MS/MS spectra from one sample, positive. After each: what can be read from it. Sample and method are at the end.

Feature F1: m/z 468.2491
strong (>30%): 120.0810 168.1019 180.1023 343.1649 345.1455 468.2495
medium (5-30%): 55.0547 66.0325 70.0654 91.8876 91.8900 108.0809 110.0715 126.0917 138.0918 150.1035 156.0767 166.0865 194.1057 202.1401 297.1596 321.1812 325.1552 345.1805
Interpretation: Best ion formula, uncertain: C26H34N3O5+. This scan alone may not settle the call. Retention 3.4 min.
Peak assignments: 468.2495 = C26H34N3O5+ (precursor); 345.1805 = C19H25N2O4+; 345.1455 = C18H21N2O5+; 343.1649 = C19H23N2O4+; 325.1552 = C19H21N2O3+; 321.1812 = C17H25N2O4+; 297.1596 = C18H21N2O2+; 194.1057 = C10H14N2O2+•; 180.1023 = C10H14NO2+; 168.1019 = C9H14NO2+; 166.0865 = C9H12NO2+; 156.0767 = C6H10N3O2+; 150.1035 = C8H12N3+; 138.0918 = C8H12NO+; 126.0917 = C7H12NO+; 120.0810 = C8H10N+; 110.0715 = C5H8N3+; 108.0809 = C7H10N+; 70.0654 = C4H8N+; 55.0547 = C4H7+

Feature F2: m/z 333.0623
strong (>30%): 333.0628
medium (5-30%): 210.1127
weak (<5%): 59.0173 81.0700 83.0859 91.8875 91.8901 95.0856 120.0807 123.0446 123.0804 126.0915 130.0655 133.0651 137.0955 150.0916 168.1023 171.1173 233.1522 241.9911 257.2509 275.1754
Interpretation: Best ion formula, uncertain: C12H14N4NaO4S+. This scan alone may not settle the call. Retention 3.4 min.

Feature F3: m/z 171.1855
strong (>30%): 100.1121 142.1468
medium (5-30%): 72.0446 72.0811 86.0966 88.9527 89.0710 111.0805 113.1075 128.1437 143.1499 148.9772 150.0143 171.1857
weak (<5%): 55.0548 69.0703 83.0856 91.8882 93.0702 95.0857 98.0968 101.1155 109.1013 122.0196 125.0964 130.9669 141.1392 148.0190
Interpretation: C10H23N2+; most likely C10H22N2 as [M+H]+. No structure assigned. Retention 3.4 min.
Peak assignments: 171.1857 = C10H23N2+ (precursor); 128.1437 = C8H18N+ loss of C2H5N; 113.1075 = C6H13N2+ loss of C4H10; 100.1121 = C6H14N+ loss of C4H9N; 86.0966 = C5H12N+ loss of C5H11N; 83.0856 = C6H11+ loss of C4H12N2; 72.0811 = C4H10N+ loss of C6H13N
Chance of each structure for C10H22N2 [M+H]+: N,N,N',N'-tetraethylethene-1,2-diamine, CCN(C=CN(CC)CC)CC (15%); not listed (85%)

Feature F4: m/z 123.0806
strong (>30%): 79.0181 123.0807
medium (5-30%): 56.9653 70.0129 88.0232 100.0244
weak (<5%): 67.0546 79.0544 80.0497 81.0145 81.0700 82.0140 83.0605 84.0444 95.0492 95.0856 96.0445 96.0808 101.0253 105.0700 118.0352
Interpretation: C8H11O+; most likely C8H10O as [M+H]+. No structure assigned. Retention 3.4 min.

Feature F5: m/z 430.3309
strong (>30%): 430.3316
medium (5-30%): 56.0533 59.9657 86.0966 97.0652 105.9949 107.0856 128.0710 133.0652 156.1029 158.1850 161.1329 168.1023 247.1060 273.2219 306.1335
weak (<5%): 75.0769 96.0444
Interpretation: C27H44NO3+; most likely C27H43NO3 as [M+H]+. No structure assigned. This scan alone may not settle the call. Retention 3.4 min.
Peak assignments: 430.3316 = C27H44NO3+ (precursor); 273.2219 = C19H29O+; 168.1023 = C9H14NO2+; 161.1329 = C12H17+; 156.1029 = C8H14NO2+; 133.0652 = C9H9O+; 128.0710 = C6H10NO2+; 107.0856 = C8H11+; 97.0652 = C6H9O+; 96.0444 = C5H6NO+; 86.0966 = C5H12N+

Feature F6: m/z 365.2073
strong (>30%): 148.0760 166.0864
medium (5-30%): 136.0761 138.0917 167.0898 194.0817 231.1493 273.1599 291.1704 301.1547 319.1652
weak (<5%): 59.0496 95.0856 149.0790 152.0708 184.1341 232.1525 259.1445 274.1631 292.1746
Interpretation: Best ion formula, uncertain: C19H29N2O5+. Retention 3.4 min.
Peak assignments: 319.1652 = C17H23N2O4+ loss of C2H6O; 301.1547 = C17H21N2O3+ loss of C2H8O2; 291.1704 = C16H23N2O3+ loss of C3H6O2; 273.1599 = C16H21N2O2+ loss of C3H8O3; 231.1493 = C14H19N2O+; 194.0817 = C10H12NO3+; 166.0864 = C9H12NO2+; 148.0760 = C9H10NO+; 138.0917 = C8H12NO+; 136.0761 = C8H10NO+; 95.0856 = C7H11+

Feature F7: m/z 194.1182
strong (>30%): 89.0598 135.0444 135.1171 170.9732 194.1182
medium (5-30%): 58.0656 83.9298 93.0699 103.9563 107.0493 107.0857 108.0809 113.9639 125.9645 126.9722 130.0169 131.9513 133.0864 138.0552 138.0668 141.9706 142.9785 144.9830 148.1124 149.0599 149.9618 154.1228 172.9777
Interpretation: Ion formula C11H16NO2+; adduct and structure open. This scan alone may not settle the call. Retention 3.4 min.
Peak assignments: 194.1182 = C11H16NO2+ (precursor); 149.0599 = C9H9O2+ loss of C2H7N; 148.1124 = C10H14N+ loss of CH2O2; 138.0668 = C8H10O2+•; 138.0552 = C7H8NO2+ loss of C4H8; 135.1171 = C10H15+ loss of CHNO2; 135.0444 = C8H7O2+ loss of C3H9N; 108.0809 = C7H10N+ loss of C4H6O2; 107.0857 = C8H11+ loss of C3H5NO2; 107.0493 = C7H7O+ loss of C4H9NO; 93.0699 = C7H9+; 58.0656 = C3H8N+

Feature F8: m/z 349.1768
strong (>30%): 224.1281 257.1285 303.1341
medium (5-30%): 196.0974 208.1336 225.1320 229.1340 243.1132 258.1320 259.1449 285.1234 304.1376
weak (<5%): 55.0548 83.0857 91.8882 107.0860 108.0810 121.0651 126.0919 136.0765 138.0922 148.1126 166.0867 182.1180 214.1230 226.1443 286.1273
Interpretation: Best ion formula, uncertain: C18H25N2O5+. Retention 3.4 min.
Peak assignments: 303.1341 = C16H19N2O4+ loss of C2H6O; 285.1234 = C16H17N2O3+ loss of C2H8O2; 259.1449 = C15H19N2O2+ loss of C3H6O3; 257.1285 = C15H17N2O2+ loss of C3H8O3; 243.1132 = C14H15N2O2+; 229.1340 = C14H17N2O+; 226.1443 = C12H20NO3+; 224.1281 = C12H18NO3+; 208.1336 = C12H18NO2+; 196.0974 = C10H14NO3+; 182.1180 = C10H16NO2+; 148.1126 = C10H14N+; 126.0919 = C7H12NO+

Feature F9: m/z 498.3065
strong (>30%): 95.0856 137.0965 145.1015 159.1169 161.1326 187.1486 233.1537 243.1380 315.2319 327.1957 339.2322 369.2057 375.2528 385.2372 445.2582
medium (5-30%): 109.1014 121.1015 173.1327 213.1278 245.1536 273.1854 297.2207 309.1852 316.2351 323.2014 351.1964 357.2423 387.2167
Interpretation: C26H44NO8+; most likely C26H40O8 as [M+NH4]+. No structure assigned. Retention 3.5 min.
Peak assignments: 445.2582 = C26H37O6+ loss of 2 H2O + NH3; 387.2167 = C23H31O5+; 385.2372 = C24H33O4+; 375.2528 = C23H35O4+; 369.2057 = C23H29O4+; 357.2423 = C23H33O3+; 351.1964 = C23H27O3+; 339.2322 = C23H31O2+; 315.2319 = C21H31O2+; 273.1854 = C18H25O2+; 245.1536 = C16H21O2+; 243.1380 = C16H19O2+; 233.1537 = C15H21O2+; 213.1278 = C15H17O+; 187.1486 = C14H19+; 173.1327 = C13H17+; 161.1326 = C12H17+; 159.1169 = C12H15+; 145.1015 = C11H13+; 137.0965 = C9H13O+; 121.1015 = C9H13+; 109.1014 = C8H13+; 95.0856 = C7H11+

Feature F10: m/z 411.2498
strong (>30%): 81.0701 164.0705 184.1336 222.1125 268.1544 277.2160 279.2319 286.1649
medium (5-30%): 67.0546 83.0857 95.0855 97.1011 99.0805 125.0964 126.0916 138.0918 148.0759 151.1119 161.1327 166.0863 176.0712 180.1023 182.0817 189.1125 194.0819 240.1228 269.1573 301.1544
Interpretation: Best ion formula, uncertain: C21H35N2O6+. Retention 3.5 min.
Peak assignments: 286.1649 = C14H24NO5+; 279.2319 = C18H31O2+; 277.2160 = C18H29O2+; 268.1544 = C14H22NO4+; 240.1228 = C12H18NO4+; 222.1125 = C12H16NO3+; 194.0819 = C10H12NO3+; 189.1125 = C9H17O4+; 184.1336 = C10H18NO2+; 182.0817 = C9H12NO3+; 180.1023 = C10H14NO2+; 176.0712 = C10H10NO2+; 166.0863 = C9H12NO2+; 164.0705 = C9H10NO2+; 161.1327 = C12H17+; 151.1119 = C10H15O+; 148.0759 = C9H10NO+; 138.0918 = C8H12NO+; 126.0916 = C7H12NO+; 125.0964 = C8H13O+; 99.0805 = C6H11O+; 97.1011 = C7H13+; 95.0855 = C7H11+; 83.0857 = C6H11+; 81.0701 = C6H9+; 67.0546 = C5H7+

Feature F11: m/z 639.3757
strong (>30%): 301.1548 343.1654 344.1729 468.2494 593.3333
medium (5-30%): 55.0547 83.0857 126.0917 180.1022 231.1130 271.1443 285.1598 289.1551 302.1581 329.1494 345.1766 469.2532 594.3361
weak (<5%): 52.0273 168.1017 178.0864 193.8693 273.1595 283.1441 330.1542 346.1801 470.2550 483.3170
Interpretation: Best ion formula, uncertain: C35H51N4O7+. Class: Tetrapyrroles and derivatives. Retention 3.5 min.
Peak assignments: 593.3333 = C33H45N4O6+ loss of C2H6O; 468.2494 = C26H34N3O5+; 344.1729 = C19H24N2O4+•; 343.1654 = C19H23N2O4+; 329.1494 = C18H21N2O4+; 301.1548 = C17H21N2O3+; 289.1551 = C16H21N2O3+; 285.1598 = C17H21N2O2+; 273.1595 = C16H21N2O2+; 271.1443 = C16H19N2O2+; 231.1130 = C13H15N2O2+; 180.1022 = C10H14NO2+; 126.0917 = C7H12NO+; 83.0857 = C6H11+; 55.0547 = C4H7+

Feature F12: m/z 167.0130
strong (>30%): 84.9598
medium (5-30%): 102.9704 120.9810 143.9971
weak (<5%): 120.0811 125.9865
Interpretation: Likely inorganic or metal-containing ion. Retention 3.5 min.

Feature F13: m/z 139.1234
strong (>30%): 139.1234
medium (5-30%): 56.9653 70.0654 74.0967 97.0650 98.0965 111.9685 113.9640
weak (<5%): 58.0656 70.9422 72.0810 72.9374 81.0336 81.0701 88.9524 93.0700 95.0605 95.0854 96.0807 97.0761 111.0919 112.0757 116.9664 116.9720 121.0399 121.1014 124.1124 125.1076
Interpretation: Best ion formula, uncertain: C8H15N2+. The call may need more than this one scan. Retention 3.5 min.
Peak assignments: 139.1234 = C8H15N2+ (precursor); 125.1076 = C7H13N2+ loss of CH2; 111.0919 = C6H11N2+ loss of C2H4; 98.0965 = C6H12N+ loss of C2H3N; 97.0761 = C5H9N2+ loss of C3H6; 96.0807 = C6H10N+ loss of C2H5N; 95.0854 = C7H11+ loss of CH4N2; 95.0605 = C5H7N2+ loss of C3H8; 93.0700 = C7H9+ loss of CH6N2; 81.0701 = C6H9+ loss of C2H6N2; 74.0967 = C4H12N+ loss of C4H3N; 72.0810 = C4H10N+ loss of C4H5N; 70.0654 = C4H8N+ loss of C4H7N; 58.0656 = C3H8N+ loss of C5H7N

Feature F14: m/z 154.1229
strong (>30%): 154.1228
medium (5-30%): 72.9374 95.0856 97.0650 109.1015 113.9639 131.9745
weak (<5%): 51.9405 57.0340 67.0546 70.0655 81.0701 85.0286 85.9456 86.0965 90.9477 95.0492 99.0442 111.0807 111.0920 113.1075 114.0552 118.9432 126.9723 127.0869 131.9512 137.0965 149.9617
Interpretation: Likely inorganic or metal-containing ion. Retention 3.5 min.

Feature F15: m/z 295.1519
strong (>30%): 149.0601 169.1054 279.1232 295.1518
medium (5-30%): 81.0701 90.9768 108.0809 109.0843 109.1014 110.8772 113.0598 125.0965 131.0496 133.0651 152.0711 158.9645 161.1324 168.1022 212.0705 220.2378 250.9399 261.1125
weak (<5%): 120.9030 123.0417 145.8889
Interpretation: Best ion formula, uncertain: C14H24NaO5+. Another ion of the same compound would help confirm this. Retention 3.5 min.

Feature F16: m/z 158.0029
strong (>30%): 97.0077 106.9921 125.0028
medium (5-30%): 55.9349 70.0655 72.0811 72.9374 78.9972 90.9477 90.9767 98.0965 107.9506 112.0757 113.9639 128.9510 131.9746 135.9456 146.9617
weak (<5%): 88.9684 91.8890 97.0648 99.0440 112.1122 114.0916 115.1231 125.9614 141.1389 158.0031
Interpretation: Formula: undetermined. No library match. Retention 3.5 min.

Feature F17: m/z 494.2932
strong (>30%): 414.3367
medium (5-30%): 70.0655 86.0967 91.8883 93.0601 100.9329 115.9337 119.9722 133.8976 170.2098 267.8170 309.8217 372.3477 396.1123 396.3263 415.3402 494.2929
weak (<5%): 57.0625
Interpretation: Best ion formula, uncertain: C27H44NO5S+. This scan alone may not settle the call. Retention 3.5 min.
Peak assignments: 494.2929 = C27H44NO5S+ (precursor); 414.3367 = C27H44NO2+ loss of SO3; 396.3263 = C27H42NO+ loss of H2O4S; 86.0967 = C5H12N+; 70.0655 = C4H8N+

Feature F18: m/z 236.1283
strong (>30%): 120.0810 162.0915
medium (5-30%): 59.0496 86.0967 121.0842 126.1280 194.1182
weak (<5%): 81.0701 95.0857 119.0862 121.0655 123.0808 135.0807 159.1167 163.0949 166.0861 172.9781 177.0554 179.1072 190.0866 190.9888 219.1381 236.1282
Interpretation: [M+H]+ of C13H17NO3, probably ethyl 2-acetamido-3-phenylpropanoate, CCOC(=O)C(Cc1ccccc1)NC(C)=O. Class: Carboxylic acids and derivatives. Retention 3.5 min.
Peak assignments: 236.1282 = C13H18NO3+ (precursor); 194.1182 = C11H16NO2+ loss of C2H2O; 162.0915 = C10H12NO+ (piece *C(Cc1ccccc1)NC(C)=O); 120.0810 = C8H10N+ phenylalanine immonium; 86.0967 = C5H12N+; 59.0496 = C3H7O+
Chance of each structure for C13H17NO3 [M+H]+: ethyl 2-acetamido-3-phenylpropanoate, CCOC(=O)C(Cc1ccccc1)NC(C)=O (78%); not listed (22%)

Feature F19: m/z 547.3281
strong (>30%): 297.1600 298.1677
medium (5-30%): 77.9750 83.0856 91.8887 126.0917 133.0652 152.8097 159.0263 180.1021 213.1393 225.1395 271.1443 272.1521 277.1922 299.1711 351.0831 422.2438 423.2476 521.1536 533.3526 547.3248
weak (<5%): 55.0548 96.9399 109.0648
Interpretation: C32H43N4O4+; most likely C32H42N4O4 as [M+H]+. No structure assigned. This scan alone may not settle the call. Retention 3.6 min.
Peak assignments: 547.3248 = C32H43N4O4+ (precursor); 422.2438 = C25H32N3O3+; 298.1677 = C18H22N2O2+•; 297.1600 = C18H21N2O2+; 277.1922 = C16H25N2O2+; 272.1521 = C16H20N2O2+•; 271.1443 = C16H19N2O2+; 225.1395 = C15H17N2+; 213.1393 = C14H17N2+; 180.1021 = C10H14NO2+; 133.0652 = C9H9O+; 126.0917 = C7H12NO+; 109.0648 = C7H9O+; 83.0856 = C6H11+; 55.0548 = C4H7+
